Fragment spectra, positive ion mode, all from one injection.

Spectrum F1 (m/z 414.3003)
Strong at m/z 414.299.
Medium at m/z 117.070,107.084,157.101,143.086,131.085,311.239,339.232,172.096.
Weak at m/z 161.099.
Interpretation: Best ion formula, uncertain: C26H40NO3+. It comes off at 4.9 min.
Peaks:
m/z 414.299 precursor
m/z 339.232 C23H31O2+ (loss of C3H9NO)
m/z 172.096 C8H14NO3+
m/z 157.101 C12H13+
m/z 143.086 C11H11+
m/z 131.085 C10H11+
m/z 117.070 C9H9+
Possible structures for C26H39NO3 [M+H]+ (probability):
0.26 CC12CCC(OCCCN)CC1=CCC1C2CCC2(C)C(c3ccoc3)CCC12O
0.21 CC12CCC(OCCCN)CC1=CCC1C2CCC2(C)C1CCC2(O)c1ccoc1
0.19 CC12CCC(OCCCN)C=C1CCC1C2CCC2(C)C(c3ccoc3)CCC12O
0.08 CCC(N)OC1CCC2(C)C(=CCC3C2CCC2(C)C(c4ccoc4)CCC32O)C1
0.26 not listed

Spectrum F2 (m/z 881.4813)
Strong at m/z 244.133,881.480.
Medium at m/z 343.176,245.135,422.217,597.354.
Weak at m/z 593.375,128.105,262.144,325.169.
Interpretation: Best ion formula, uncertain: C46H69N6O9S+. It comes off at 4.9 min.
Peaks:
m/z 881.480 precursor
m/z 262.144 C15H20NO3+
m/z 244.133 C15H18NO2+
Possible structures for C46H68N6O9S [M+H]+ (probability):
0.38 Carriebowmide, CCCC1NC(=O)C(C)NC(=O)C(CC(C)C)N(C)C(=O)C(Cc2ccccc2)NC(=O)C(CC[S+](C)[O-])NC(=O)C(Cc2ccccc2)N(C)C(=O)C(C(C)C)OC(=O)C1C
0.62 not listed

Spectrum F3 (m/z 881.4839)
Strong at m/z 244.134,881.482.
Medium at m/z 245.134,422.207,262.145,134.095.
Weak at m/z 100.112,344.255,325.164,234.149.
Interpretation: Tentatively Carriebowmide, CCCC1NC(=O)C(C)NC(=O)C(CC(C)C)N(C)C(=O)C(Cc2ccccc2)NC(=O)C(CC[S+](C)[O-])NC(=O)C(Cc2ccccc2)N(C)C(=O)C(C(C)C)OC(=O)C1C or a related isomer (C46H68N6O9S, [M+H]+). It comes off at 4.9 min.
Peaks:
m/z 881.482 precursor
m/z 344.255 C17H34N3O4+
m/z 262.145 C15H20NO3+
m/z 244.134 C15H18NO2+
m/z 234.149 C14H20NO2+
m/z 100.112 C6H14N+
Possible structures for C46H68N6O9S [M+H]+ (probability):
0.31 Carriebowmide, CCCC1NC(=O)C(C)NC(=O)C(CC(C)C)N(C)C(=O)C(Cc2ccccc2)NC(=O)C(CC[S+](C)[O-])NC(=O)C(Cc2ccccc2)N(C)C(=O)C(C(C)C)OC(=O)C1C
0.69 not listed

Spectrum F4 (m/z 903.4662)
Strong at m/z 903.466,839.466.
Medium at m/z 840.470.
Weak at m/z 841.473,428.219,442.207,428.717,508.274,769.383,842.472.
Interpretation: Tentatively Carriebowmide, CCCC1NC(=O)C(C)NC(=O)C(CC(C)C)N(C)C(=O)C(Cc2ccccc2)NC(=O)C(CC[S+](C)[O-])NC(=O)C(Cc2ccccc2)N(C)C(=O)C(C(C)C)OC(=O)C1C or a related isomer (C46H68N6O9S, [M+Na]+). It comes off at 5.0 min.
Possible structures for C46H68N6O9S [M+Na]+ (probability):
0.27 Carriebowmide, CCCC1NC(=O)C(C)NC(=O)C(CC(C)C)N(C)C(=O)C(Cc2ccccc2)NC(=O)C(CC[S+](C)[O-])NC(=O)C(Cc2ccccc2)N(C)C(=O)C(C(C)C)OC(=O)C1C
0.73 not listed

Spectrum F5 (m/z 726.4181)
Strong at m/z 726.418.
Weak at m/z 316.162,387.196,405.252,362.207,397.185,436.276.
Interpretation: Best ion formula, uncertain: C40H57N5NaO6+. This scan alone may not settle the call. It comes off at 5.0 min.
Peaks:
m/z 726.418 precursor
m/z 387.196 C26H27O3+
Possible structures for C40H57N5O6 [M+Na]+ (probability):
0.32 Carmabin A, C#CCCCCC(C)CC(C)C(=O)N(C)C(Cc1ccccc1)C(=O)NC(C)C(=O)N(C)C(C)C(=O)N(C)C(Cc1ccc(OC)cc1)C(N)=O
0.68 not listed

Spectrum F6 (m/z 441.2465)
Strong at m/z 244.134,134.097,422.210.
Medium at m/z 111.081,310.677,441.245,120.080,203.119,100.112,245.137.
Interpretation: Low-mass fragments fit 134.097 C9H12N+, 120.080 C8H10N+, 111.081 C7H11O+, 100.112 C6H14N+. Commonly read as 120.080 (phenylalanine immonium), though other structures fit. It comes off at 5.0 min.

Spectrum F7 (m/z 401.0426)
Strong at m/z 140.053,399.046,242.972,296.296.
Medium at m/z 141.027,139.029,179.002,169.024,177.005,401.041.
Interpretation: Low-mass fragments fit 169.024 C6H5N2O4+. It comes off at 5.3 min.

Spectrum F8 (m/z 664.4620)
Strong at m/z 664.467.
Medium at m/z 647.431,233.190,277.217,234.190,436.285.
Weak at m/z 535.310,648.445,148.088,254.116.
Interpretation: Composition C34H66NO11+; not identified further. This scan alone may not settle the call. It comes off at 5.4 min.

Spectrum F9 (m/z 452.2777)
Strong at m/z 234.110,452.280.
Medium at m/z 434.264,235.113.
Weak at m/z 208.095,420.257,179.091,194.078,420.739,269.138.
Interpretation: Ranked ion formulas (unconfirmed): C21H43NO7P+ 0.82. Top candidate: [M+H]+ of C21H42NO7P. It comes off at 5.4 min.

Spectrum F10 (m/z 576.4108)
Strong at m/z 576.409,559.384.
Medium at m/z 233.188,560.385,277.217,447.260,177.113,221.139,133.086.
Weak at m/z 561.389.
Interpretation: [M+NH4]+ of C30H54O9, probably Anapoe-X-114, CC(C)(C)CC(C)(C)c1ccc(OCCOCCOCCOCCOCCOCCOCCOCCO)cc1. Class: Benzene and substituted derivatives. It comes off at 5.4 min.
Peaks:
m/z 576.409 precursor
m/z 559.384 C30H55O9+ (loss of NH3)
m/z 447.260 C22H39O9+
m/z 277.217 C18H29O2+
m/z 221.139 C10H21O5+
m/z 177.113 C8H17O4+
m/z 133.086 C6H13O3+
Possible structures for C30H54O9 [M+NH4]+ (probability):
0.74 Anapoe-X-114, CC(C)(C)CC(C)(C)c1ccc(OCCOCCOCCOCCOCCOCCOCCOCCO)cc1
0.04 CCCCCCCCc1ccc(OCCOCCOCCOCCOCCOCCOCCOCCO)cc1
0.22 not listed

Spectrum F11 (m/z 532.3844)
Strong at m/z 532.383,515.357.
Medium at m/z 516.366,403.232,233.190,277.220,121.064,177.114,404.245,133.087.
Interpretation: [M+NH4]+ of C28H50O8, probably CC(C)(C)CC(C)(C)c1ccc(OCCOCCOCCOCCOCCOCCOCCO)cc1. It comes off at 5.5 min.
Peaks:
m/z 532.383 precursor
m/z 515.357 C28H51O8+ (loss of NH3)
m/z 403.232 C20H35O8+
m/z 233.190 C16H25O+
m/z 121.064 C8H9O+
Possible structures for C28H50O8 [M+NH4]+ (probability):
0.75 CC(C)(C)CC(C)(C)c1ccc(OCCOCCOCCOCCOCCOCCOCCO)cc1
0.04 CCCCCC(C)(C)c1ccc(OCCOCCOCCOCCOCCOCCOCCO)cc1
0.21 not listed

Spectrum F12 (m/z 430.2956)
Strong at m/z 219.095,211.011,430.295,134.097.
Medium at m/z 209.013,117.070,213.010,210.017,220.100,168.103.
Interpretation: Best ion formula, uncertain: C26H40NO4+. This scan alone may not settle the call. Some main peaks are unassigned, so the spectrum may be mixed. It comes off at 5.6 min.

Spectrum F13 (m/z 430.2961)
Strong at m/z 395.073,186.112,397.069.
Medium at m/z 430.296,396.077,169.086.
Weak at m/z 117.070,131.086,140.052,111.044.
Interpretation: Best ion formula, uncertain: C26H40NO4+. Some main peaks are unassigned, so the spectrum may be mixed. It comes off at 5.7 min.

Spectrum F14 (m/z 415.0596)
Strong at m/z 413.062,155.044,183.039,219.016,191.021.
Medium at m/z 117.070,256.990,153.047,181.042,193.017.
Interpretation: Low-mass fragments fit 117.070 C9H9+. It comes off at 5.7 min.

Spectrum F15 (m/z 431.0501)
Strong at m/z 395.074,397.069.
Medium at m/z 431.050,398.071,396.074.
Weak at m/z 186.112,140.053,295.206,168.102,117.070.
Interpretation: Likely formula C17H23Cl3N2OS ([M+Na]+, ion C17H23Cl3N2NaOS+). This ion alone may not settle the call. It comes off at 5.7 min.
Peaks:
m/z 431.050 precursor
m/z 395.074 C17H22Cl2N2NaOS+ (loss of HCl)
m/z 140.053 C7H10NS+
m/z 117.070 C9H9+

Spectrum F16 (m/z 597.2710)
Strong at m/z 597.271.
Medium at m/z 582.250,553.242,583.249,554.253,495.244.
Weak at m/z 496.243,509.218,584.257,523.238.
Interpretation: Likely formula C34H36N4O6 ([M+H]+, ion C34H37N4O6+). It comes off at 5.8 min.
Peaks:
m/z 597.271 precursor
m/z 582.250 C33H34N4O6+•
m/z 553.242 C32H33N4O5+ (loss of C2H4O)
m/z 523.238 C33H33NO5+•
m/z 509.218 C30H29N4O4+ (loss of C4H8O2)

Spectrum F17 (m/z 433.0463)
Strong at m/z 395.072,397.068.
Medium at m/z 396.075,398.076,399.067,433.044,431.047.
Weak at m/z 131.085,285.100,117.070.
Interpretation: Losses from the precursor: HCl to 397.068. Low-mass fragments fit 131.085 C10H11+, 117.070 C9H9+. It comes off at 5.9 min.

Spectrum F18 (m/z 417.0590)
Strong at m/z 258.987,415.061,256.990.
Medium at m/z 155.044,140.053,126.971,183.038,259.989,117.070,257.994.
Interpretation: Low-mass fragments fit 117.070 C9H9+. It comes off at 6.1 min.

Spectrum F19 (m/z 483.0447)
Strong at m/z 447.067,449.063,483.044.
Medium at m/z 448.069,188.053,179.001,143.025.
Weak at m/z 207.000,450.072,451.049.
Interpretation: [M+Na]+ of C20H23Cl3N2O2S; best candidate, uncertain: Barbamide, COC(=CC(=O)N(C)C(Cc1ccccc1)c1nccs1)CC(C)C(Cl)(Cl)Cl. It comes off at 6.4 min.
Peaks:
m/z 483.044 precursor
m/z 447.067 C20H22Cl2N2NaO2S+ (loss of HCl)
m/z 188.053 C11H10NS+
Possible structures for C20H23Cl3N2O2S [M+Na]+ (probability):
0.63 Barbamide, COC(=CC(=O)N(C)C(Cc1ccccc1)c1nccs1)CC(C)C(Cl)(Cl)Cl
0.37 not listed

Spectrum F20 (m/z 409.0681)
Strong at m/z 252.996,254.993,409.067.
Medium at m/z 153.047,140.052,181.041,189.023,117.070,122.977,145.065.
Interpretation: Tentatively Herbamide B, CC(=CC=CCC(C)C(Cl)(Cl)Cl)C(=O)NC(c1nccs1)C(C)C or a related isomer (C17H23Cl3N2OS, [M+H]+). It comes off at 6.4 min.
Peaks:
m/z 409.067 precursor
m/z 189.023 C9H11Cl2+
m/z 181.041 C10H10ClO+
m/z 153.047 C9H10Cl+
m/z 145.065 C10H9O+
m/z 140.052 C7H10NS+
m/z 122.977 C4H5Cl2+
m/z 117.070 C9H9+
Possible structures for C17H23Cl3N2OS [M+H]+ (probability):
0.38 Herbamide B, CC(=CC=CCC(C)C(Cl)(Cl)Cl)C(=O)NC(c1nccs1)C(C)C
0.62 not listed

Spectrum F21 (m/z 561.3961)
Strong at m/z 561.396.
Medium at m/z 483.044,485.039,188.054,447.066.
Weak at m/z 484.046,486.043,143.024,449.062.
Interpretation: Composition C28H58NaO9+; not identified further. This ion alone may not settle the call. It comes off at 6.4 min.

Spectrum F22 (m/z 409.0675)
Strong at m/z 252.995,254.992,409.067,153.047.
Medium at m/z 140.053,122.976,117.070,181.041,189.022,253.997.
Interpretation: Tentatively Herbamide B, CC(=CC=CCC(C)C(Cl)(Cl)Cl)C(=O)NC(c1nccs1)C(C)C or a related isomer (C17H23Cl3N2OS, [M+H]+). It comes off at 6.6 min.
Peaks:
m/z 409.067 precursor
m/z 181.041 C10H10ClO+
m/z 140.053 C7H10NS+
m/z 122.976 C4H5Cl2+
m/z 117.070 C9H9+
Possible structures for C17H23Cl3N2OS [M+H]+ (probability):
0.38 Herbamide B, CC(=CC=CCC(C)C(Cl)(Cl)Cl)C(=O)NC(c1nccs1)C(C)C
0.62 not listed

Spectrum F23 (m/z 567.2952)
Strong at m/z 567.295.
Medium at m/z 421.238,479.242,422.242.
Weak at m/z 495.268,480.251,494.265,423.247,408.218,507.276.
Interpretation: Likely formula C34H38N4O4 ([M+H]+, ion C34H39N4O4+). It comes off at 6.7 min.
Peaks:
m/z 567.295 precursor
m/z 507.276 C32H35N4O2+ (loss of C2H4O2)
m/z 494.265 C31H34N4O2+•
m/z 480.251 C32H34NO3+ (loss of C2H5N3O)
m/z 479.242 C30H31N4O2+ (loss of C4H8O2)
m/z 422.242 C25H32N3O3+
m/z 421.238 C28H29N4+
m/z 408.218 C25H30NO4+

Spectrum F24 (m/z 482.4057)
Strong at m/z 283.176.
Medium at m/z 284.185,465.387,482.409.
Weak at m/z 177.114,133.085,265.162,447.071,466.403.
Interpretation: Likely formula C25H52O7 ([M+NH4]+, ion C25H56NO7+). This scan alone may not settle the call. It comes off at 7.1 min.
Peaks:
m/z 482.409 precursor
m/z 283.176 C12H27O7+
Possible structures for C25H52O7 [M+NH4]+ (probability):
0.30 CCCCCCCCCCCCCOCCOCCOCCOCCOCCOCCO
0.05 CCCCCCCCCCCC(C)OCCOCCOCCOCCOCCOCCO (in silico)
0.03 CCCCCCC(CCCCC)COCCOCCOCCOCCOCCOCCO
0.62 not listed

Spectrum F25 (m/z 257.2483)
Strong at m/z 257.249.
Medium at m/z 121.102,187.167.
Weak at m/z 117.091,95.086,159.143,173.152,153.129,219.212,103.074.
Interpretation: Tentatively the lipid FA 15:0 methyl ester (C16H32O2, [M+H]+). It comes off at 8.7 min.

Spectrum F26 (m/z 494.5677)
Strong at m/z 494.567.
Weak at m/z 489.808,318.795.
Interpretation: Composition C34H72N+; not identified further. This scan alone may not settle the call. It comes off at 11.1 min.

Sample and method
Sample origin: Cyanobacteria
Acquired on: maXis
Project: Cyanobacteria Plate 32 33 34
Keywords: cyanobacterial extracts
MassIVE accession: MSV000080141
